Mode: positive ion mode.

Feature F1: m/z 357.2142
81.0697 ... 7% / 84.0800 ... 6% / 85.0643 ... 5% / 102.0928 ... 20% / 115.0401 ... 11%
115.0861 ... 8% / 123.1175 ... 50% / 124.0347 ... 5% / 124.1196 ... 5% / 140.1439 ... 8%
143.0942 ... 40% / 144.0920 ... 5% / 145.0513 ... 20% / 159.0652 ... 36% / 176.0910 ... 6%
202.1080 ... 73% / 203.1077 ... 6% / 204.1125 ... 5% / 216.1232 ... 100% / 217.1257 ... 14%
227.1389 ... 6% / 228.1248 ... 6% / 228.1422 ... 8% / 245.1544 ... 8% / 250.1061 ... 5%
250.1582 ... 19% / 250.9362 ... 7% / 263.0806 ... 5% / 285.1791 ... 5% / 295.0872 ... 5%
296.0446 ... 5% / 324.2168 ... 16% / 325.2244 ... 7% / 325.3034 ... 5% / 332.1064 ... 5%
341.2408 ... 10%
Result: Reads as magnesium adduct ion (MgC17H34N2O2Cl+). (p = 0.51). Eluted at 236 s.

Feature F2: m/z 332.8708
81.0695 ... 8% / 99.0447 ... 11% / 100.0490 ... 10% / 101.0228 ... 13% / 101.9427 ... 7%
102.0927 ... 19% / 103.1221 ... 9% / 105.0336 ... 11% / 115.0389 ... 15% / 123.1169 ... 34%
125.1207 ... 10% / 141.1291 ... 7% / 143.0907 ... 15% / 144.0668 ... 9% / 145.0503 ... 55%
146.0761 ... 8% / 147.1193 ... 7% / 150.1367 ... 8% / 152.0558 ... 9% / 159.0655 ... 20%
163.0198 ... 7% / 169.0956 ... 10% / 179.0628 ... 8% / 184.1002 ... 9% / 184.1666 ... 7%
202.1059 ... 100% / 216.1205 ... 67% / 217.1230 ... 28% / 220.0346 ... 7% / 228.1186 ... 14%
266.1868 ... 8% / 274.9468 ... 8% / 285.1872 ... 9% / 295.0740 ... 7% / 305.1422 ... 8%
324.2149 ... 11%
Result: Low-mass fragments fit 123.1169 C9H15+, 115.0389 C5H7O3+, 103.1221 C5H15N2+, 100.0490 C3H6N3O+, 99.0447 C5H7O2+, 81.0695 C6H9+. No formula scored well. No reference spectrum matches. Eluted at 245 s.

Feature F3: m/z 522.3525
95.0870 ... 6% / 97.1018 ... 7% [C7H13+] / 120.9652 ... 5% / 124.0781 ... 6% / 125.9929 ... 7%
139.0749 ... 5% [C8H11O2+] / 139.1142 ... 6% / 140.0699 ... 6% [C7H10NO2+] / 166.0623 ... 4% [C5H13NO3P+] / 179.0260 ... 6%
184.0736 ... 100% / 185.0777 ... 11% / 193.0835 ... 5% / 212.0866 ... 6% / 213.1600 ... 5%
243.1272 ... 7% / 247.2549 ... 6% / 249.1156 ... 6% / 261.0242 ... 5% / 265.1406 ... 5% [C15H21O4+]
267.1632 ... 6% / 322.1352 ... 5% / 322.9990 ... 5% / 339.2216 ... 5% / 339.2883 ... 21% [C21H39O3+ loss of C5H14NO4P]
340.2939 ... 11% / 352.2970 ... 4% / 385.2734 ... 7% / 386.9771 ... 4% / 405.0273 ... 6%
405.1523 ... 6% / 411.1826 ... 8% / 414.7265 ... 9% / 464.3662 ... 5% / 467.3015 ... 6%
519.3701 ... 5%
Result: Best ion formula, uncertain: C26H53NO7P+. (p = 0.62). Eluted at 363 s.

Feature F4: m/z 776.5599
86.0993 ... 3% / 124.9992 ... 3% / 141.0954 ... 2% / 145.1035 ... 3% / 155.0686 ... 2%
164.0078 ... 2% / 184.0728 ... 100% / 185.0750 ... 10% / 186.0796 ... 7% / 266.1176 ... 2%
274.0948 ... 3% / 337.2705 ... 5% [C21H37O3+] / 362.2780 ... 2% / 385.2697 ... 6% / 387.2915 ... 13%
389.3029 ... 7% [C25H41O3+] / 390.3072 ... 4% / 418.3001 ... 6% / 437.1917 ... 6% / 492.4770 ... 2%
591.5460 ... 2% / 605.5463 ... 2% / 633.3610 ... 2% / 633.5653 ... 2% / 731.4803 ... 3%
772.6146 ... 6% / 773.6125 ... 3% / 774.5911 ... 3% / 774.6457 ... 8%
Result: Best ion formula, uncertain: C45H79NO7P+. Class: Glycerophospholipids. (p = 0.64). Eluted at 386 s.

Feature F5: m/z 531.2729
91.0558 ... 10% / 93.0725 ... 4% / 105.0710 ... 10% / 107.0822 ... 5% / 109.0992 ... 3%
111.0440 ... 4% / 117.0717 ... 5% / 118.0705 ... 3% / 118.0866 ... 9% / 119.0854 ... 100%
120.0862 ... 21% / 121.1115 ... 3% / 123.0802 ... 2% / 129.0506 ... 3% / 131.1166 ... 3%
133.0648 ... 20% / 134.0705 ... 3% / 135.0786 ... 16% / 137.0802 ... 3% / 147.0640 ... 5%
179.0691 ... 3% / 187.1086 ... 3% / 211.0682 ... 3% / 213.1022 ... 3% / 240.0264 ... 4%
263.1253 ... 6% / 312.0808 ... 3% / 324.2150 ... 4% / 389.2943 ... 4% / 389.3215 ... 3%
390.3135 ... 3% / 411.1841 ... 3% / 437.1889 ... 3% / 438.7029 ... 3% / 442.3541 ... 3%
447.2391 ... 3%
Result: Low-mass fragments fit 119.0854 C9H11+, 118.0866 C5H12NO2+. No formula scored well. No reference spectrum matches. Eluted at 370 s.

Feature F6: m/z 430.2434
84.0833 ... 5% / 102.0915 ... 5% [C5H12NO+] / 115.0367 ... 9% / 123.1162 ... 10% [C9H15+] / 159.0654 ... 30% [C7H11O4+]
160.0721 ... 4% / 176.0918 ... 4% / 191.0762 ... 4% / 214.0045 ... 3% / 216.1226 ... 100% [C10H18NO4+]
217.1270 ... 13% / 242.1393 ... 9% [C12H20NO4+ loss of C9H16O4] / 243.1441 ... 3% / 256.1194 ... 4%
Result: Tentatively COC(=O)CCC(=O)OCCN1C(C)(C)CC(OC(=O)CCC(=O)OC)CC1(C)C or a related isomer (C21H35NO8, [M+H]+). (p = 0.53). Eluted at 17 s.
Chance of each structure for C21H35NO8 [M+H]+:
- COC(=O)CCC(=O)OCCN1C(C)(C)CC(OC(=O)CCC(=O)OC)CC1(C)C: 46%
- none of these: 54%

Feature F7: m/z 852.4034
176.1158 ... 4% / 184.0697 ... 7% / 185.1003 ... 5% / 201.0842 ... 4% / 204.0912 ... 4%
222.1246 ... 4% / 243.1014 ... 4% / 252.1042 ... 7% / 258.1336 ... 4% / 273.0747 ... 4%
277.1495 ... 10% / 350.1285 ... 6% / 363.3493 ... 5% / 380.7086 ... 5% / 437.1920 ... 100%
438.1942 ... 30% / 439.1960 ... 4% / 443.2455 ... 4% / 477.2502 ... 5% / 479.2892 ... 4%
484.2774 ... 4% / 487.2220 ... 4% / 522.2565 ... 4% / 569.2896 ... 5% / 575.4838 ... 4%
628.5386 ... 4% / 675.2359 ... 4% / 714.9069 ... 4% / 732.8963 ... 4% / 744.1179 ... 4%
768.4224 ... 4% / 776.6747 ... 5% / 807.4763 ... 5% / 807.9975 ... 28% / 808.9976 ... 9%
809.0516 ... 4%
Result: Best ion formula, uncertain: C48H60NaO12+. The selected precursor is its M+1 isotope peak. (p = 0.73). Eluted at 349 s.

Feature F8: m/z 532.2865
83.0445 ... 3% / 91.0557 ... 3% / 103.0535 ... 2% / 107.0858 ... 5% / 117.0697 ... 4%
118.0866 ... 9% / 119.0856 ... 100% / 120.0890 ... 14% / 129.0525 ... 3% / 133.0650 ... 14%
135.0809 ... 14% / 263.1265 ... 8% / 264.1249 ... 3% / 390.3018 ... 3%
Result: Low-mass fragments fit 119.0856 C9H11+, 118.0866 C5H12NO2+. No formula scored well. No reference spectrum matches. Eluted at 369 s.

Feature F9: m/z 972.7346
83.0587 ... 7% / 168.0697 ... 6% / 173.0586 ... 5% [C11H9O2+] / 183.1550 ... 6% / 185.1644 ... 9%
204.0875 ... 6% [C8H14NO5+] / 211.2089 ... 6% / 215.1413 ... 6% [C15H19O+] / 264.2690 ... 35% [C18H34N+] / 265.2499 ... 6% [C18H33O+]
265.2744 ... 8% / 352.1638 ... 7% / 366.3915 ... 8% / 384.2204 ... 6% [C16H34NO9+] / 393.2132 ... 6%
413.2336 ... 6% / 437.1926 ... 9% / 459.8148 ... 7% / 580.7075 ... 7% / 612.6041 ... 12% [C42H78NO+]
613.6218 ... 6% [C43H81O+] / 628.5975 ... 19% [C42H78NO2+] / 630.6168 ... 100% [C42H80NO2+] / 631.6259 ... 32% / 632.6183 ... 16%
650.6539 ... 6% [C46H84N+] / 687.3793 ... 6% / 792.6962 ... 7% / 819.1631 ... 6% / 826.2600 ... 11%
851.9822 ... 8% / 932.1942 ... 10% / 954.6992 ... 12% / 954.7450 ... 17% / 955.7178 ... 20%
956.7477 ... 8%
Result: Likely the lipid Hex2Cer 42:2;O2 (C54H101NO13, [M+H]+). (p = 0.87). Eluted at 356 s.

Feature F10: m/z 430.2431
79.0583 ... 2% / 81.0744 ... 3% / 82.0631 ... 2% / 95.0869 ... 2% / 99.0464 ... 13%
101.0231 ... 2% / 102.0906 ... 9% [C5H12NO+] / 103.0986 ... 3% / 110.0704 ... 3% / 111.0976 ... 2%
115.0392 ... 24% [C5H7O3+] / 123.1188 ... 7% / 123.1463 ... 4% / 124.0847 ... 3% / 128.1021 ... 2%
130.0683 ... 3% / 151.9698 ... 3% / 159.0658 ... 74% [C7H11O4+] / 160.0717 ... 3% / 173.0422 ... 3%
176.0917 ... 8% [C7H14NO4+] / 184.0959 ... 2% / 185.1011 ... 2% / 198.9741 ... 2% / 202.9893 ... 3%
216.1227 ... 100% [C10H18NO4+] / 217.1279 ... 5% / 242.0765 ... 2% / 242.1459 ... 6% / 286.9817 ... 3%
291.2242 ... 3% / 313.9946 ... 3% / 360.1655 ... 2% / 402.1184 ... 2%
Result: Tentatively COC(=O)CCC(=O)OCCN1C(C)(C)CC(OC(=O)CCC(=O)OC)CC1(C)C or a related isomer (C21H35NO8, [M+H]+). (p = 0.52). Eluted at 231 s.
Chance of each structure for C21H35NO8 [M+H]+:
- COC(=O)CCC(=O)OCCN1C(C)(C)CC(OC(=O)CCC(=O)OC)CC1(C)C: 48%
- none of these: 52%

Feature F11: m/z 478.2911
79.0552 ... 6% [C6H7+] / 93.0742 ... 7% / 95.0856 ... 26% [C7H11+] / 97.0655 ... 7% [C6H9O+] / 97.1061 ... 10%
99.0804 ... 11% [C6H11O+] / 107.0876 ... 10% / 109.1036 ... 10% / 111.0428 ... 9% [C6H7O2+] / 111.1087 ... 6%
119.0855 ... 28% [C9H11+] / 121.1006 ... 14% [C9H13+] / 123.1199 ... 6% / 135.1150 ... 27% [C10H15+] / 136.0847 ... 7%
149.1322 ... 11% [C11H17+] / 151.1466 ... 7% [C11H19+] / 176.1504 ... 6% / 177.1579 ... 7% / 178.1600 ... 9% [C12H20N+]
181.0892 ... 6% / 190.0591 ... 7% / 203.1813 ... 7% / 233.0376 ... 8% / 240.9446 ... 7%
256.8711 ... 6% / 293.1383 ... 6% / 306.2692 ... 13% / 308.2918 ... 32% [C20H38NO+ loss of C3H7O6P] / 337.2729 ... 100% [C21H37O3+ loss of C2H8NO4P]
338.2758 ... 33% / 339.2900 ... 76% [C21H39O3+ loss of C2H6NO4P] / 340.2954 ... 8% / 342.6905 ... 6% / 417.9935 ... 6%
432.1248 ... 6%
Result: Best ion formula, uncertain: C23H45NO7P+. (p = 0.82). Eluted at 375 s.

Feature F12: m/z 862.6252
77.0398 ... 10% [C6H5+] / 104.1073 ... 10% [C5H14NO+] / 136.0753 ... 12% [C8H10NO+] / 137.0560 ... 8% / 159.1124 ... 12%
184.0717 ... 9% / 252.2650 ... 9% / 257.2653 ... 9% / 264.2645 ... 100% / 265.2616 ... 9%
314.0947 ... 10% / 339.2961 ... 9% / 437.1944 ... 26% [C26H29O6+] / 443.7262 ... 8% / 451.1242 ... 8%
453.1619 ... 78% / 466.1901 ... 8% [C19H32NO12+] / 502.4935 ... 34% [C34H64NO+] / 504.5068 ... 11% / 520.5019 ... 68%
521.5127 ... 44% / 522.5256 ... 15% [C34H68NO2+] / 527.2471 ... 8% / 540.5335 ... 25% [C34H70NO3+] / 601.5142 ... 10%
602.5184 ... 14% / 603.3832 ... 9% / 603.5325 ... 76% [C39H71O4+] / 604.5389 ... 38% / 605.5483 ... 36% [C39H73O4+]
606.5483 ... 12% [C38H72NO4+] / 648.7005 ... 11% / 686.7117 ... 8% / 817.0298 ... 8% / 844.6121 ... 15% [C46H86NO12+ loss of H2O]
859.4489 ... 9%
Result: Best ion formula, uncertain: C46H88NO13+. (p = 0.82). Eluted at 358 s.

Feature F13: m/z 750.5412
131.0821 ... 7% / 133.1125 ... 6% / 136.0749 ... 16% [C8H10NO+] / 136.1252 ... 7% / 137.1260 ... 7%
173.1305 ... 6% [C13H17+] / 184.0725 ... 100% / 185.0756 ... 25% / 227.1811 ... 6% / 239.1092 ... 6%
241.1853 ... 7% / 249.1548 ... 6% / 280.2637 ... 6% [C18H34NO+] / 307.2988 ... 8% [C21H39O+] / 337.1080 ... 6%
337.1567 ... 7% / 361.2746 ... 29% [C23H37O3+] / 362.2781 ... 21% [C19H41NO3P+] / 363.2879 ... 9% [C23H39O3+] / 387.2821 ... 7%
389.2976 ... 6% / 392.2921 ... 10% / 419.7061 ... 7% / 437.1909 ... 43% / 438.1870 ... 11%
445.2230 ... 6% / 455.0759 ... 6% / 491.3919 ... 7% / 516.7964 ... 7% / 541.3152 ... 7%
605.5502 ... 6% [C39H73O4+ loss of C4H4NO3P] / 606.5480 ... 8% / 607.5746 ... 6% / 611.5456 ... 12% / 704.0660 ... 8%
715.9627 ... 7%
Result: Best ion formula, uncertain: C43H77NO7P+. (p = 0.75). Eluted at 349 s.

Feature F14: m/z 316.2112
79.0565 ... 5% / 81.0704 ... 4% [C6H9+] / 84.0834 ... 6% / 87.0425 ... 4% / 95.0849 ... 6% [C7H11+]
99.0438 ... 42% [C5H7O2+] / 102.0915 ... 98% [C5H12NO+] / 103.0963 ... 8% / 110.0701 ... 4% / 115.0391 ... 49% [C5H7O3+]
120.0823 ... 4% / 123.1154 ... 24% [C9H15+ loss of C7H15NO5] / 126.0559 ... 9% [C6H8NO2+ loss of C10H22O3] / 128.1069 ... 5% [C7H14NO+ loss of C9H16O4] / 144.0642 ... 8% [C6H10NO3+ loss of C10H20O2]
159.0645 ... 79% [C7H11O4+ loss of C9H19NO] / 160.0684 ... 6% / 171.0984 ... 7% / 176.0910 ... 8% [C7H14NO4+ loss of C9H16O] / 216.1218 ... 100% [C10H18NO4+ loss of C6H12O]
217.1265 ... 11% / 316.2106 ... 13% [C16H30NO5+ (precursor)]
Result: [M+H]+ of C16H29NO5; best candidate, uncertain: COC(=O)CCC(=O)OCCN1C(C)(C)CC(O)CC1(C)C. (p = 0.59). Eluted at 16 s.
Chance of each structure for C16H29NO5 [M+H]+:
- COC(=O)CCC(=O)OCCN1C(C)(C)CC(O)CC1(C)C: 59%
- none of these: 41%

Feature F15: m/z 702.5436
110.0692 ... 3% / 121.0633 ... 3% / 135.1190 ... 3% / 149.1284 ... 3% / 171.1078 ... 5%
184.0727 ... 100% / 185.0768 ... 3% / 187.1063 ... 3% / 200.1418 ... 4% / 202.0781 ... 4%
217.1341 ... 14% / 237.1116 ... 3% / 245.1194 ... 3% / 330.0333 ... 3% / 337.2700 ... 6% [C21H37O3+]
339.2888 ... 33% [C21H39O3+] / 364.2615 ... 10% / 381.1862 ... 4% / 408.2403 ... 4% / 437.1959 ... 3%
524.7817 ... 3% / 538.3272 ... 4% / 551.2910 ... 3% / 561.6456 ... 3% / 575.1146 ... 3%
585.9786 ... 4% / 607.3292 ... 3% / 612.1343 ... 3% / 615.8121 ... 3% / 623.3402 ... 5%
623.5422 ... 3% / 625.3486 ... 3% / 650.7490 ... 3% / 657.0170 ... 3% / 676.0717 ... 3%
696.1721 ... 3%
Result: Best ion formula, uncertain: C39H77NO7P+. Class: Glycerophospholipids. (p = 0.75). Eluted at 333 s.

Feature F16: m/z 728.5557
86.0969 ... 8% [C5H12N+] / 95.0838 ... 6% / 103.0558 ... 5% / 107.0887 ... 6% / 109.0998 ... 5% [C8H13+]
123.1191 ... 4% / 129.1029 ... 10% / 135.1168 ... 6% [C10H15+] / 147.1152 ... 7% [C11H15+] / 156.0134 ... 4%
163.1470 ... 6% [C12H19+] / 164.0070 ... 4% / 184.0732 ... 48% / 279.2633 ... 6% / 280.2695 ... 6%
282.1057 ... 4% / 292.3049 ... 4% / 294.3149 ... 6% [C20H40N+] / 307.2987 ... 11% [C21H39O+] / 337.2709 ... 35% [C21H37O3+]
338.2829 ... 8% / 339.2884 ... 100% [C21H39O3+] / 340.2964 ... 9% / 361.2733 ... 8% [C23H37O3+] / 362.2747 ... 13%
381.1554 ... 4% / 392.2927 ... 26% / 437.1902 ... 18% / 438.2075 ... 4% / 466.3412 ... 6% [C27H49NO3P+]
585.5238 ... 16% [C39H69O3+ loss of C2H10NO4P] / 586.5204 ... 10% [C38H68NO3+ loss of C3H11O4P] / 587.5482 ... 12% [C36H76O3P+ loss of C5H3NO4] / 589.5580 ... 18% [C39H73O3+ loss of C2H6NO4P] / 690.1308 ... 4%
725.5693 ... 5%
Result: Likely the lipid PE O-36:3 (C41H78NO7P, [M+H]+). (p = 0.89). Eluted at 374 s.

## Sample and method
Species: Homo sapiens
Mass spectrometer: maXis
Study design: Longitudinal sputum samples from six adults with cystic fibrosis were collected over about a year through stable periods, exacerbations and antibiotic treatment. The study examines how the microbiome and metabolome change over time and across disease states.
Material: sputum
Extract: ethyl acetate and methanol
Method: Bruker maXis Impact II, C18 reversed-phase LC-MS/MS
Clinical group: cystic fibrosis
Title: Longitudinal CF Sputum Samples
